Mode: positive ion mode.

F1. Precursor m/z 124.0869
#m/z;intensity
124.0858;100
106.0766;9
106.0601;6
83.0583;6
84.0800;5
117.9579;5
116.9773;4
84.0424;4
Ion formula probably C6H10N3+. Retention time: 375 s.

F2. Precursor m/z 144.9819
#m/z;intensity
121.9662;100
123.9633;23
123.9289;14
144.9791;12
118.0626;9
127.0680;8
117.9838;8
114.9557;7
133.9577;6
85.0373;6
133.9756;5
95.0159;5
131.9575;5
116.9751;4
Likely inorganic or metal-containing ion. Confidence 0.80. Retention time: 465 s.

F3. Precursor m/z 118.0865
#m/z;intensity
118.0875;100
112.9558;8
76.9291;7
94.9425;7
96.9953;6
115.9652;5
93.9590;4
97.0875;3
Ion formula probably C5H12NO2+. A better scan would help confirm this. Retention time: 426 s.

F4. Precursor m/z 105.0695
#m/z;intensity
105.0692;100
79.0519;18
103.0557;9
Ion formula C8H9+; adduct and structure open. A better scan would help confirm this. Retention time: 485 s.

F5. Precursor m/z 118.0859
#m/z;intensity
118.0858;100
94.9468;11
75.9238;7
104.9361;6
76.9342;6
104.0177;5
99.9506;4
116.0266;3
Ion formula C5H12NO2+; adduct and structure open. A better scan would help confirm this. Retention time: 462 s.

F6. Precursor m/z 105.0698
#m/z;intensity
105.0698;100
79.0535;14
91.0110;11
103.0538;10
Ion formula probably C8H9+. Retention time: 388 s.

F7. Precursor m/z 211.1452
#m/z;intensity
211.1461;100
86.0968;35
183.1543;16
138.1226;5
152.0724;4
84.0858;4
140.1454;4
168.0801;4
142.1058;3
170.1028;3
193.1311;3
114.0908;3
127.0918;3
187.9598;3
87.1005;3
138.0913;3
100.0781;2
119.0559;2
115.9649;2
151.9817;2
Ion C11H19N2O2+, likely [M+H]+ of C11H18N2O2; structure open. Retention time: 415 s.

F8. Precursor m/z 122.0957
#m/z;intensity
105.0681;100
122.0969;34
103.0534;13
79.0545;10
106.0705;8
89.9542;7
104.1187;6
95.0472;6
Ion formula C8H12N+; adduct and structure open. A better scan would help confirm this. Confidence 0.96. Retention time: 354 s.
Assigned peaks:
79.0545: C6H7+
105.0681: C8H9+
122.0969: C8H12N+ (precursor)

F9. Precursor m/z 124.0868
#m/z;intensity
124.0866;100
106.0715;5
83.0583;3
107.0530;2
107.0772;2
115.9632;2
Ion formula probably C6H10N3+. Retention time: 479 s.

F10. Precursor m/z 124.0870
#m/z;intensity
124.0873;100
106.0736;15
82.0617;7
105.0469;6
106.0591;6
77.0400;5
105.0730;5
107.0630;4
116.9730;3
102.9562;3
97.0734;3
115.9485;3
Ion formula probably C6H10N3+. Retention time: 401 s.

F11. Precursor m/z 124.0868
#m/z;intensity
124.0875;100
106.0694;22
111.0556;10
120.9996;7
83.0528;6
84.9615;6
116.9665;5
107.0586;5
Ion formula C6H10N3+; adduct and structure open. A better scan would help confirm this. Retention time: 340 s.

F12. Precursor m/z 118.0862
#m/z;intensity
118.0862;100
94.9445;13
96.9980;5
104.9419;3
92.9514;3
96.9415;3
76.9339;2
Ion formula probably C5H12NO2+. A better scan would help confirm this. Retention time: 393 s.

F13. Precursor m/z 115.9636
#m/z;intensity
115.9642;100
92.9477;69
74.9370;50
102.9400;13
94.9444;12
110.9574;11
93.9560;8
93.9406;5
Likely inorganic or metal-containing ion. Confidence 0.80. Retention time: 440 s.

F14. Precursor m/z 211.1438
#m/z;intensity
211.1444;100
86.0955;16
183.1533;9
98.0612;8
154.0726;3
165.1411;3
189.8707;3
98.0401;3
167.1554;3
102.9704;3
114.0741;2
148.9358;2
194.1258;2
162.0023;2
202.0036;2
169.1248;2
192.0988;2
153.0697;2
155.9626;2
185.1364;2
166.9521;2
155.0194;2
Ion formula C11H19N2O2+; adduct and structure open. Retention time: 350 s.

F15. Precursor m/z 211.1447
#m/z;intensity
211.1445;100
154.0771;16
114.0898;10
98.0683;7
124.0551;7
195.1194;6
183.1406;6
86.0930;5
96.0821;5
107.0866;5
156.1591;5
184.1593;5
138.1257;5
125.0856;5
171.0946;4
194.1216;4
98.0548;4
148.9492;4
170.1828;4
Ion formula C11H19N2O2+; adduct and structure open. A better scan would help confirm this. Retention time: 478 s.

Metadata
Organism listed for the study: Escherichia coli
Acquired on: maXis 4G
Material: culture supernatant
Medium: tryptic soy broth
Extract: solid-phase extraction, methanol eluate
Project: AMG Bloom Attack
Accession: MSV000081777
